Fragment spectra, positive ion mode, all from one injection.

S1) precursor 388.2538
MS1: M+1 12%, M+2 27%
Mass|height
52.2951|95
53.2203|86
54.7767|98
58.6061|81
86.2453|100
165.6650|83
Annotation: Ion formula probably C16H38NO9+. A better scan would help confirm this. Some main peaks are unassigned, so the spectrum may be mixed. Eluted at 18.7 min. CE 50.

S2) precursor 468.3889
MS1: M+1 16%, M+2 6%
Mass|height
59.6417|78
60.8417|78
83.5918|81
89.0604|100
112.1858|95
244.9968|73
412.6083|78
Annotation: Ion formula probably C24H54NO7+. A better scan would help confirm this. Some main peaks are unassigned, so the spectrum may be mixed. Eluted at 18.7 min. CE 50.

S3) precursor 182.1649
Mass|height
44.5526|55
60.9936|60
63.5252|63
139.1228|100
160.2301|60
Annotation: The ion is C10H20N3+. A better scan would help confirm this. Some main peaks are unassigned, so the spectrum may be mixed. The spectrum may be mixed. Eluted at 18.7 min. CE 50.

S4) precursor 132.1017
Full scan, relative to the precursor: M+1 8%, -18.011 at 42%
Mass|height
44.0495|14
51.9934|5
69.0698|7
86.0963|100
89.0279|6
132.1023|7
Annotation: C6H14NO2+; most likely C6H13NO2 as [M+H]+. No structure assigned. Likely class: Carboxylic acids and derivatives. Estimated probability 0.85. Eluted at 18.7 min. CE 50.
Chance of each structure for C6H13NO2 [M+H]+: Leucine, CC(C)CC(N)C(=O)O: 0.34 | not listed: 0.66
Peaks: 44.0495 = C2H6N+ (loss of C4H8O2) | 69.0698 = C5H9+ (loss of CH5NO2) | 86.0963 = C5H12N+ (loss of CH2O2) | 132.1023 = precursor

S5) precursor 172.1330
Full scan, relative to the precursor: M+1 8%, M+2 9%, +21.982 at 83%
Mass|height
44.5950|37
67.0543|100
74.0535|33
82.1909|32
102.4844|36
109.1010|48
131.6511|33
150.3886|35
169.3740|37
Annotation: The ion is C9H18NO2+. Some main peaks are unassigned, so the spectrum may be mixed. Eluted at 18.7 min. CE 50.

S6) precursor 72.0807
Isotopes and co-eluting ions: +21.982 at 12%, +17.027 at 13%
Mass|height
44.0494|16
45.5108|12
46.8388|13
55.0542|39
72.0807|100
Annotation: C4H10N+; most likely C4H9N as [M+H]+. No structure assigned. Estimated probability 0.88. Eluted at 18.7 min. CE 50.
Chance of each structure: Pyrrolidine, C1CCNC1 as [M+H]+: 0.22 | 1-aminobutan-2-ol, CCC(O)CN as [M+H-H2O]+: 0.03 | not listed: 0.75
Peaks: 44.0494 = C2H6N+ (loss of C2H4) | 55.0542 = C4H7+ (loss of NH3) | 72.0807 = precursor

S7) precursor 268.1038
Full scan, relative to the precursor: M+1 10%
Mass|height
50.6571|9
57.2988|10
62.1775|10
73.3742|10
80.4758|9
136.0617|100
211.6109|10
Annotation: The ion is C10H14N5O4+. A better scan would help confirm this. Estimated probability 0.95. Eluted at 18.7 min. CE 50.
Chance of each structure for C10H13N5O4 [M+H]+: 2-(hydroxymethyl)-5-(2-imino-1H-purin-9-yl)oxolane-3,4-diol, N=c1nc2c(c[nH]1)ncn2C1OC(CO)C(O)C1O: 0.16 | 2-(6-aminopurin-9-yl)oxane-3,4,5-triol, Nc1ncnc2c1ncn2C1OCC(O)C(O)C1O: 0.05 | Adenosine, Nc1ncnc2c1ncn2C1OC(CO)C(O)C1O: 0.05 | not listed: 0.74
Peaks: 136.0617 = C5H6N5+ (loss of C5H8O4)

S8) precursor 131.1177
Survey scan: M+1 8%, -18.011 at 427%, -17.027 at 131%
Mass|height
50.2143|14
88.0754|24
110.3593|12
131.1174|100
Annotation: The ion is C6H15N2O+. A better scan would help confirm this. Eluted at 18.7 min. CE 50.

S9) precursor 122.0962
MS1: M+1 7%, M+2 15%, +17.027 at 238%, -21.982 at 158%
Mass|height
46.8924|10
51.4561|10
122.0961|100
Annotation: Ion formula probably C8H12N+. This ion alone may not settle the call. Eluted at 18.7 min. CE 50.

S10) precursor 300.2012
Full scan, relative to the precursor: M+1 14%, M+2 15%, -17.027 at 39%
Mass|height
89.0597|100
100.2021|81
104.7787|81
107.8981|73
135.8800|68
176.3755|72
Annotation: Ion formula probably C12H30NO7+. This ion alone may not settle the call. Some main peaks are unassigned, so the spectrum may be mixed. Eluted at 18.8 min. CE 50.

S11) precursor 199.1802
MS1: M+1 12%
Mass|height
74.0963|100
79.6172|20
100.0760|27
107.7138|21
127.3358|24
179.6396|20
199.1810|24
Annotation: C11H23N2O+; most likely C11H22N2O as [M+H]+. No structure assigned. Likely class: Organic carbonic acids and derivatives. Estimated probability 0.89. Eluted at 18.8 min. CE 50.
Chance of each structure for C11H22N2O [M+H]+: 3-cyclohexyl-1,1-diethylurea, CCN(CC)C(=O)NC1CCCCC1: 0.22 | not listed: 0.78
Peaks: 74.0963 = C4H12N+ (loss of C7H11NO) | 100.0760 = C5H10NO+ (loss of C6H13N) | 199.1810 = precursor

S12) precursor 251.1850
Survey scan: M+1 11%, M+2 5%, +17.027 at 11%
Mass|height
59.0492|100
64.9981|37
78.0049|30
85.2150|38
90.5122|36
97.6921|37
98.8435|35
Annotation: Ion formula probably C12H27O5+. Some main peaks are unassigned, so the spectrum may be mixed. Eluted at 18.8 min. CE 50.

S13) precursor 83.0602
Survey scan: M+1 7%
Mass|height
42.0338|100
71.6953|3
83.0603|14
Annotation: The ion is C4H7N2+. A better scan would help confirm this. Estimated probability 0.98. Eluted at 18.8 min. CE 50.
Peaks: 42.0338 = C2H4N+ (loss of C2H3N) | 83.0603 = precursor

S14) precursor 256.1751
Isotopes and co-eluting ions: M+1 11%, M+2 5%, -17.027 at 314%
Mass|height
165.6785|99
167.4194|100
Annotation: The ion is C10H26NO6+. This ion alone may not settle the call. Some main peaks are unassigned, so the spectrum may be mixed. Eluted at 18.8 min. CE 50.

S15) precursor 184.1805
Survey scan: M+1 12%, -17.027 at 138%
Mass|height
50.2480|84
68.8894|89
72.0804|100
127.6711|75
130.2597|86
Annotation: The ion is C10H22N3+. A better scan would help confirm this. Some main peaks are unassigned, so the spectrum may be mixed. Eluted at 18.8 min. CE 50.

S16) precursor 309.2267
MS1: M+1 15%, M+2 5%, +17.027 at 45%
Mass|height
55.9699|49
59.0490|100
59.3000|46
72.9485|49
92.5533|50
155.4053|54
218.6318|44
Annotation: Ion formula probably C15H33O6+. Some main peaks are unassigned, so the spectrum may be mixed. Eluted at 18.8 min. CE 50.

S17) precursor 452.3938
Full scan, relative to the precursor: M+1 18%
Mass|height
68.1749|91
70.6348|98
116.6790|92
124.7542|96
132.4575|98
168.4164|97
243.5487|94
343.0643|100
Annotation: Ion formula probably C24H54NO6+. A better scan would help confirm this. Some main peaks are unassigned, so the spectrum may be mixed. Eluted at 18.8 min. CE 50.

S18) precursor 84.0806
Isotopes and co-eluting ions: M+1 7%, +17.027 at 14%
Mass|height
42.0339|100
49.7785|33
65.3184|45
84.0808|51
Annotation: The ion is C5H10N+. A better scan would help confirm this. Estimated probability 0.98. Eluted at 18.8 min. CE 50.
Peaks: 42.0339 = C2H4N+ (loss of C3H6) | 84.0808 = precursor

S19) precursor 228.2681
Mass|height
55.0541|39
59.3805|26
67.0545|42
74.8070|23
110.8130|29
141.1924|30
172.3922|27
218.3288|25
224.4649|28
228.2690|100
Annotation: Ion formula probably C15H34N+. Some main peaks are unassigned, so the spectrum may be mixed. The spectrum may be mixed. Eluted at 18.8 min. CE 50.

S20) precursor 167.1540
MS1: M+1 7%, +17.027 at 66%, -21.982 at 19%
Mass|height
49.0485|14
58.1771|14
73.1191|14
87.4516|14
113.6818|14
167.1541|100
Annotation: The ion is C10H19N2+. A better scan would help confirm this. Eluted at 18.8 min. CE 50.

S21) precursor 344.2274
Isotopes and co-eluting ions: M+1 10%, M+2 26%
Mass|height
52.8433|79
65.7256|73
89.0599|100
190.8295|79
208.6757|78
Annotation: Ion formula probably C14H34NO8+. A better scan would help confirm this. Some main peaks are unassigned, so the spectrum may be mixed. Eluted at 18.8 min. CE 50.

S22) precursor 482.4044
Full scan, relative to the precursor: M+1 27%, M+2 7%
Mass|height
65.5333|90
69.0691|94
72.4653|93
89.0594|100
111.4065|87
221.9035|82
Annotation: Ion formula probably C25H56NO7+. A better scan would help confirm this. Some main peaks are unassigned, so the spectrum may be mixed. Eluted at 18.8 min. CE 50.

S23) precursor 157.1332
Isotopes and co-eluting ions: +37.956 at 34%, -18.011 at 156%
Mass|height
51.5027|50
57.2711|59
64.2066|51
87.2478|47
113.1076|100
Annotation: The ion is C8H17N2O+. A better scan would help confirm this. Some main peaks are unassigned, so the spectrum may be mixed. Eluted at 18.8 min. CE 50.

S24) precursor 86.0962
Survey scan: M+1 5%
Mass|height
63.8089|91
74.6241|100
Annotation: The ion is C5H12N+. A better scan would help confirm this. Some main peaks are unassigned, so the spectrum may be mixed. Eluted at 18.8 min. CE 50.

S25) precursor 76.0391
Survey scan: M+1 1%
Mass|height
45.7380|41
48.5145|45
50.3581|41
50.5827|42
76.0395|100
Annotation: The ion is C2H6NO2+. A better scan would help confirm this. Some main peaks are unassigned, so the spectrum may be mixed. Eluted at 18.8 min. CE 50.

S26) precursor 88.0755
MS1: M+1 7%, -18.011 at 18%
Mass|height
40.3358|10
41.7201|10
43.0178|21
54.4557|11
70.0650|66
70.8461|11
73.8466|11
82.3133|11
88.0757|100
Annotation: C4H10NO+; most likely C4H9NO as [M+H]+. No structure assigned. Estimated probability 0.88. Eluted at 18.8 min. CE 50.
Chance of each structure for C4H9NO [M+H]+: Dimethylacetamide, CC(=O)N(C)C: 0.24 | 3-aminobutan-2-one, CC(=O)C(C)N: 0.07 | pyrrolidin-3-ol, OC1CCNC1: 0.04 | 2-(1-Aziridinyl)ethanol, OCCN1CC1: 0.03 | not listed: 0.62
Peaks: 43.0178 = C2H3O+ (loss of C2H7N) | 70.0650 = C4H8N+ (loss of H2O) | 88.0757 = precursor

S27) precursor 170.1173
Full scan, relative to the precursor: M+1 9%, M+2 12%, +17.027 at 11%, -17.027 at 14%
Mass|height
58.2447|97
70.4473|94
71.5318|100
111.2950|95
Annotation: The ion is C9H16NO2+. A better scan would help confirm this. Some main peaks are unassigned, so the spectrum may be mixed. Eluted at 18.8 min. CE 50.

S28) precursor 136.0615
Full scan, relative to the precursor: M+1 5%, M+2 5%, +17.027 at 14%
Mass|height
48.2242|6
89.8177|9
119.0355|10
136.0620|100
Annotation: The ion is C5H6N5+. A better scan would help confirm this. Eluted at 18.8 min. CE 50.

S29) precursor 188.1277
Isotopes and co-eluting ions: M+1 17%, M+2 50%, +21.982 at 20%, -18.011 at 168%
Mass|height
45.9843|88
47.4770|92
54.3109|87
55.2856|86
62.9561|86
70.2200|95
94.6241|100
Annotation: The ion is C9H18NO3+. A better scan would help confirm this. Some main peaks are unassigned, so the spectrum may be mixed. Eluted at 18.8 min. CE 50.

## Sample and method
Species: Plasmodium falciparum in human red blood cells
Acquired on: Thermo Orbitrap Exploris 240
Strain: PfD7-GFP
Treatment: vehicle (DMSO)
Health: infected
Time: 12 h
Material: red blood cells
Run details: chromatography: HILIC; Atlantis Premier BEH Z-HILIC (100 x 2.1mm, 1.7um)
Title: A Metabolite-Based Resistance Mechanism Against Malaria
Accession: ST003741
